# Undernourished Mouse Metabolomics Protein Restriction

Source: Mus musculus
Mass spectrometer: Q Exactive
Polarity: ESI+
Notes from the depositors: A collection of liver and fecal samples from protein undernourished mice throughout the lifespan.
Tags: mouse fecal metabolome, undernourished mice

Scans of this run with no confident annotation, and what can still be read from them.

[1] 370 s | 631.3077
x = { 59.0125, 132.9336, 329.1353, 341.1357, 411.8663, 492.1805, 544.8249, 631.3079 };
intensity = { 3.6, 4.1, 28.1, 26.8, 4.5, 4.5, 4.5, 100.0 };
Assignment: Small ions: 59.0125 C2H3O2+. Formula candidates: C32H48NaO11+ (60% of fragment height); C27H52O14P+ (60% of fragment height).

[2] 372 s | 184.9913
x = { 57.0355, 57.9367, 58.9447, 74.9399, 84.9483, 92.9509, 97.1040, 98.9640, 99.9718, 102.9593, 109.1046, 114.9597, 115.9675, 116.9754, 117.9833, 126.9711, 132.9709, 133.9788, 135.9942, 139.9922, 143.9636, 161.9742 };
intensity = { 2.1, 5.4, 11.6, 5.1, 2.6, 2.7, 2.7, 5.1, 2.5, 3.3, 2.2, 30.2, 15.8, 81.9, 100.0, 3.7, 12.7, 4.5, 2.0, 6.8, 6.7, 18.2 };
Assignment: Reads as inorganic or metal-containing ion. Estimated probability 0.80.

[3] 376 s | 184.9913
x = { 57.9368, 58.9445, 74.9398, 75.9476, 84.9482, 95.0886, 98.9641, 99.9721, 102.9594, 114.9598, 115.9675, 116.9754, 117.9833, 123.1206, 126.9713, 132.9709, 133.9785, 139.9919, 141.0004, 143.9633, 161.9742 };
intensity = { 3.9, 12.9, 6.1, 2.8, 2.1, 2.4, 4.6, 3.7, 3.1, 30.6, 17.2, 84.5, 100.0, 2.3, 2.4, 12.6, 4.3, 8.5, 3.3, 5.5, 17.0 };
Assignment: Reads as inorganic or metal-containing ion. Estimated probability 0.80.

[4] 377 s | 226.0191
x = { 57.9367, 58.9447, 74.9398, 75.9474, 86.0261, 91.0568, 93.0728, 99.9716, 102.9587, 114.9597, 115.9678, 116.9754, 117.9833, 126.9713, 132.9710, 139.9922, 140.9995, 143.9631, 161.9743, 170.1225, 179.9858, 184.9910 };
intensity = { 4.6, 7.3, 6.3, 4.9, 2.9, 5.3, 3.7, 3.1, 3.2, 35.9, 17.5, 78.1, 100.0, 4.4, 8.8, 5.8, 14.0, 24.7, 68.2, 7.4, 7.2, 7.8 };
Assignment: Reads as inorganic or metal-containing ion. Estimated probability 0.80.

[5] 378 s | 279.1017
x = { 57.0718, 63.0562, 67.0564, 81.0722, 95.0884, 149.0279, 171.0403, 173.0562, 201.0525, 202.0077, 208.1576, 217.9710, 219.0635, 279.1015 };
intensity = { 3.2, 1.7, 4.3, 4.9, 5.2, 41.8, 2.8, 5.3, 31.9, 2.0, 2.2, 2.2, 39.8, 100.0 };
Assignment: Best ion formula, uncertain: C10H19N2O5S+. The call may need more than this one scan.

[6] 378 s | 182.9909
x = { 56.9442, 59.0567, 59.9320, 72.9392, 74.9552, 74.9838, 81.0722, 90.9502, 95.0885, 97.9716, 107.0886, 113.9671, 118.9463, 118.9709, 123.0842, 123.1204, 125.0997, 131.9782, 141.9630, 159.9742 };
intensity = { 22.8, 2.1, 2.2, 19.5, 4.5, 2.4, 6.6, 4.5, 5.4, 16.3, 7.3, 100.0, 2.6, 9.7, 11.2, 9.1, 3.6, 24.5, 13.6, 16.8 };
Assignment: Reads as inorganic or metal-containing ion. Estimated probability 0.80.

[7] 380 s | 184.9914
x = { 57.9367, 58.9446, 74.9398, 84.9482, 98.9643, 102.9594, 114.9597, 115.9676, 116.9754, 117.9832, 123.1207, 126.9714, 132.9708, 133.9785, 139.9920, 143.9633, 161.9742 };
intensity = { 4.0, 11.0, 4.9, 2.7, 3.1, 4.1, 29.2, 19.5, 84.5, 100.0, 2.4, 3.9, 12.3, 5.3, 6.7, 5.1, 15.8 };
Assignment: Reads as inorganic or metal-containing ion. Estimated probability 0.80.

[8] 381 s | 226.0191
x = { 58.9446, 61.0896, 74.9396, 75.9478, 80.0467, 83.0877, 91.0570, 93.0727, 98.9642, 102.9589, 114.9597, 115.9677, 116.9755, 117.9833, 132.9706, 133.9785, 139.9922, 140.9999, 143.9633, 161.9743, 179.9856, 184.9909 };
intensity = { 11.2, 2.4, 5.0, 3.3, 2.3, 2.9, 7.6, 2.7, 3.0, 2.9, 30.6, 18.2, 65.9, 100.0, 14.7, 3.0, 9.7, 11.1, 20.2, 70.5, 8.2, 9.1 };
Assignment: Reads as inorganic or metal-containing ion. Estimated probability 0.80.

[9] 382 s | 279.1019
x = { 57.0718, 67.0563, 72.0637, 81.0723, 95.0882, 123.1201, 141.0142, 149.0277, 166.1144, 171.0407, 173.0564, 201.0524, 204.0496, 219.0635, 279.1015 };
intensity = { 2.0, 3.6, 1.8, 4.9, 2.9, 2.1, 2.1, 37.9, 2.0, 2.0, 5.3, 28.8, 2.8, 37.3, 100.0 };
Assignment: Best ion formula, uncertain: C18H15O3+. May be an in-source fragment. Some main peaks are unassigned, so the spectrum may be mixed.

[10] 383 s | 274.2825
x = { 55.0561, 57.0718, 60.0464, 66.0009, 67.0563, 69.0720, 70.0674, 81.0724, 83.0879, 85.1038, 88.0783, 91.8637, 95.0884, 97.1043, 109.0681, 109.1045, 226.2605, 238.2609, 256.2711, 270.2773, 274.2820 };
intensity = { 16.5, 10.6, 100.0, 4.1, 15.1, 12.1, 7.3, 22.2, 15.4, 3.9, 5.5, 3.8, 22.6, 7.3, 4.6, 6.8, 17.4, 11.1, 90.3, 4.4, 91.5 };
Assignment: Neutral losses: H2O to 256.2711, 2 H2O to 238.2609.

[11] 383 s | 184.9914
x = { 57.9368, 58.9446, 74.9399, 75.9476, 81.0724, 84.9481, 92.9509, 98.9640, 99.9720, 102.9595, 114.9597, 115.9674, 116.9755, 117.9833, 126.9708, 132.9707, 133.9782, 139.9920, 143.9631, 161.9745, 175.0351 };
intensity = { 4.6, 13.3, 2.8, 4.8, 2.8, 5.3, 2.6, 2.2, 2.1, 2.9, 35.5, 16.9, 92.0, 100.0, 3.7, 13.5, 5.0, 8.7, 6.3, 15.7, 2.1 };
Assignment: Reads as inorganic or metal-containing ion. Estimated probability 0.80.

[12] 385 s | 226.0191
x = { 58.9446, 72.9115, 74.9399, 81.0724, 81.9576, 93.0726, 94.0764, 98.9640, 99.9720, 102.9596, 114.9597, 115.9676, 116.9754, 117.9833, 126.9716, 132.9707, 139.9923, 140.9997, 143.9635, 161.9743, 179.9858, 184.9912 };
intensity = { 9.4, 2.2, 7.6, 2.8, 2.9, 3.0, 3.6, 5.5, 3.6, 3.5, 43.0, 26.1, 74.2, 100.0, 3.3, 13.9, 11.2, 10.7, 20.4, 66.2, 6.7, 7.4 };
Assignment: Reads as inorganic or metal-containing ion. Estimated probability 0.80.

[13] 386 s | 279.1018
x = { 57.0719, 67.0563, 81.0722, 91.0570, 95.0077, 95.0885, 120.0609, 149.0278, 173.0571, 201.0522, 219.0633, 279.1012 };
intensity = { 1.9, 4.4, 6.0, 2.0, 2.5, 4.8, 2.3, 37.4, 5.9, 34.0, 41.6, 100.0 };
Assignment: Ion formula C18H15O3+; adduct and structure open. May be an in-source fragment. Some main peaks are unassigned, so the spectrum may be mixed.

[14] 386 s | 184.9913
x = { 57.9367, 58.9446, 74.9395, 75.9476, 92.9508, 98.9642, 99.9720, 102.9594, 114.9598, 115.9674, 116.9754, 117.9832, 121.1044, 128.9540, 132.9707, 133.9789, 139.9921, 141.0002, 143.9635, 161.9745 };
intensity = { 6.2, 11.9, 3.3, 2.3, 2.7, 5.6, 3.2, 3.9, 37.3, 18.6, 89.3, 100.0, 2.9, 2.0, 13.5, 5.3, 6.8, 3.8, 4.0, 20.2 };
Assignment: Reads as inorganic or metal-containing ion. Estimated probability 0.80.

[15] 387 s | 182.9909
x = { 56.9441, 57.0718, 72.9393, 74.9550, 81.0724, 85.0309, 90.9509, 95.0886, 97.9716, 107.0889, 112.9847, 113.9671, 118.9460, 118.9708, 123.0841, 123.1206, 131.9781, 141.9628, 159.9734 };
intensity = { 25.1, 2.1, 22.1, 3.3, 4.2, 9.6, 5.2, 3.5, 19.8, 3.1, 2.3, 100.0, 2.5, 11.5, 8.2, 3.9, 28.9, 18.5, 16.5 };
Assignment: Reads as inorganic or metal-containing ion. Estimated probability 0.80.

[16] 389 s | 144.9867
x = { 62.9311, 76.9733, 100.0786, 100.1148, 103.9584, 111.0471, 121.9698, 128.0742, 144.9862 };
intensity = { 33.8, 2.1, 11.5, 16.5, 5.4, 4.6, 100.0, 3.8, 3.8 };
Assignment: Reads as inorganic or metal-containing ion. Estimated probability 0.80.

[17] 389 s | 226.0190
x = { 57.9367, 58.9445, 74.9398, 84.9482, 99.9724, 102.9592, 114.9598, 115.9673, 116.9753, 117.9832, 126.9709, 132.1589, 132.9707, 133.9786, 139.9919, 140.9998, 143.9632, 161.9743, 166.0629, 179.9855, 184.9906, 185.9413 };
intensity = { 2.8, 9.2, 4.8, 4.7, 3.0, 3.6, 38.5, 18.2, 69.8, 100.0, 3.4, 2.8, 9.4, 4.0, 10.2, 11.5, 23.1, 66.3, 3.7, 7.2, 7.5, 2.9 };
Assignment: Reads as inorganic or metal-containing ion. Estimated probability 0.80.

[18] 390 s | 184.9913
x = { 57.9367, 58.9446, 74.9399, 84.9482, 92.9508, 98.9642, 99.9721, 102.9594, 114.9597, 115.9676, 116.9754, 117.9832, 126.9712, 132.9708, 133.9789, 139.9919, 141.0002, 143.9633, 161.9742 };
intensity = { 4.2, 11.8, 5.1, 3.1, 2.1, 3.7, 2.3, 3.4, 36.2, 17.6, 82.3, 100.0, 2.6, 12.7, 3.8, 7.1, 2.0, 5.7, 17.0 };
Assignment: Reads as inorganic or metal-containing ion. Estimated probability 0.80.

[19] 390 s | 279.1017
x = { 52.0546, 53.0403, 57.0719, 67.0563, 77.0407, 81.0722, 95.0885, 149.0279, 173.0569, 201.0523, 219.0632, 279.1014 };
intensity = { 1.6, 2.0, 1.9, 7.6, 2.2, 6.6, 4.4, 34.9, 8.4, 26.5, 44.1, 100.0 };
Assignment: Best ion formula, uncertain: C18H15O3+. May be an in-source fragment. Some main peaks are unassigned, so the spectrum may be mixed.

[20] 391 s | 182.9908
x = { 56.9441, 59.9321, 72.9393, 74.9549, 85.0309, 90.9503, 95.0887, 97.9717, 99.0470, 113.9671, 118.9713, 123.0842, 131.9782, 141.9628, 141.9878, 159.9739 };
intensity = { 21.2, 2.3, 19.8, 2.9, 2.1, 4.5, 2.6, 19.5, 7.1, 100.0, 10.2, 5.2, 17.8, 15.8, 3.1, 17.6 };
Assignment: Reads as inorganic or metal-containing ion. Estimated probability 0.80.

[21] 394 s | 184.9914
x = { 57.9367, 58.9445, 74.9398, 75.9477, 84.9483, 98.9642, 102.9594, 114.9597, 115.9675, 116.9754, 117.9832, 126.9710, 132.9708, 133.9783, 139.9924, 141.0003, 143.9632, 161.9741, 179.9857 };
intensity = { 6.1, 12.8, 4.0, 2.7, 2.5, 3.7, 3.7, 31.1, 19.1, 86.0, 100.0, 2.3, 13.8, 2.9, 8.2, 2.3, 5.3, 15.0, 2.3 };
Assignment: Reads as inorganic or metal-containing ion. Estimated probability 0.80.

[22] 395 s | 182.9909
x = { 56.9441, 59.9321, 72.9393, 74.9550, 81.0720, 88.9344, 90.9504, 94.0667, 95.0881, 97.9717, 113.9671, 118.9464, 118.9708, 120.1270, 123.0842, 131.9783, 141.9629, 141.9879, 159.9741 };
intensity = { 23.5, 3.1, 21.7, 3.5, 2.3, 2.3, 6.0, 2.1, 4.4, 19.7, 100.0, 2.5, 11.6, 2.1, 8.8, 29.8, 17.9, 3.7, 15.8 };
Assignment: Reads as inorganic or metal-containing ion. Estimated probability 0.80.
